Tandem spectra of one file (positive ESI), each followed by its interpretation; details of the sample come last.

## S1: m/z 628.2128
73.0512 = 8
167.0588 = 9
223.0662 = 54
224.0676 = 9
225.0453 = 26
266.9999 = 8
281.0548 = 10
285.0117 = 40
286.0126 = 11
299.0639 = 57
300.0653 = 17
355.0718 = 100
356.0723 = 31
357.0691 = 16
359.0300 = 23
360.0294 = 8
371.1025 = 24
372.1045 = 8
Likely siloxane background ion. Retention time: 9.1 min.

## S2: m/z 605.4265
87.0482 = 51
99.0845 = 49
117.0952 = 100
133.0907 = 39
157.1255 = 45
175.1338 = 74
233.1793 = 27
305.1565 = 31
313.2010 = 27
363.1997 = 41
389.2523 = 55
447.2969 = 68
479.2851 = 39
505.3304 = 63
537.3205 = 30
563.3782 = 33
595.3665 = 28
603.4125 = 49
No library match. No formula scored well. Precursor loses C3H6 to 563.3782. Retention time: 9.3 min.

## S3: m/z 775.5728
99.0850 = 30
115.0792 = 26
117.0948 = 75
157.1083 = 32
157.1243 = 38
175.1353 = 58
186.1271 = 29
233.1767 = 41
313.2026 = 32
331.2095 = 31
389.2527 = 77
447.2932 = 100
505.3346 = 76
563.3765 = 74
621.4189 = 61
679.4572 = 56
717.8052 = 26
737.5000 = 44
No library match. No formula scored well. Retention time: 9.6 min.

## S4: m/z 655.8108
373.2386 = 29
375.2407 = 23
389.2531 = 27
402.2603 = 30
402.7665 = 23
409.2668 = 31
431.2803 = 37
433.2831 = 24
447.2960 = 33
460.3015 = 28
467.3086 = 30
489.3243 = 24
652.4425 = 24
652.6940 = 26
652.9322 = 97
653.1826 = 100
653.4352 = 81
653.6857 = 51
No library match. No formula scored well. Retention time: 10.6 min.

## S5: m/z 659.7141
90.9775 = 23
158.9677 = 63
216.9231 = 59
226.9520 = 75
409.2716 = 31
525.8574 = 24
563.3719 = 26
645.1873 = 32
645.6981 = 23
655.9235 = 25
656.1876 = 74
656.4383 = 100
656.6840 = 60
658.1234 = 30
Likely inorganic or metal-containing ion. A better scan would help confirm this. Retention time: 12.1 min.

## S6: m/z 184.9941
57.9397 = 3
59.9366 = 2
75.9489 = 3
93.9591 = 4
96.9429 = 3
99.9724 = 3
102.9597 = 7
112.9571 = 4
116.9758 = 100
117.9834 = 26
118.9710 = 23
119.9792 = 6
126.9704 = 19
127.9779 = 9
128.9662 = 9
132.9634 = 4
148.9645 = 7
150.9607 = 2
Likely inorganic or metal-containing ion. Retention time: 12.3 min.

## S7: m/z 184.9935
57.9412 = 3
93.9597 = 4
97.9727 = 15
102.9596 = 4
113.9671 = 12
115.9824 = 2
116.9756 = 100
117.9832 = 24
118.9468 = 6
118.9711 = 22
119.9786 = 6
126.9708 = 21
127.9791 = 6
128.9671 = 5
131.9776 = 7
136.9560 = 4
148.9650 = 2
Likely inorganic or metal-containing ion. Retention time: 12.4 min.

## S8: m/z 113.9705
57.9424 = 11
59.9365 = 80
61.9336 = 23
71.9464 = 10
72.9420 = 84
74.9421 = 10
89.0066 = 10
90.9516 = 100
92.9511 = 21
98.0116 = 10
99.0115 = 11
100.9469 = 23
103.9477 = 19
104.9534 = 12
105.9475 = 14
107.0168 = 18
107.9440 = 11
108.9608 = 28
Likely inorganic or metal-containing ion. Retention time: 12.4 min.

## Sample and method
Mass spectrometer: impact
Sample: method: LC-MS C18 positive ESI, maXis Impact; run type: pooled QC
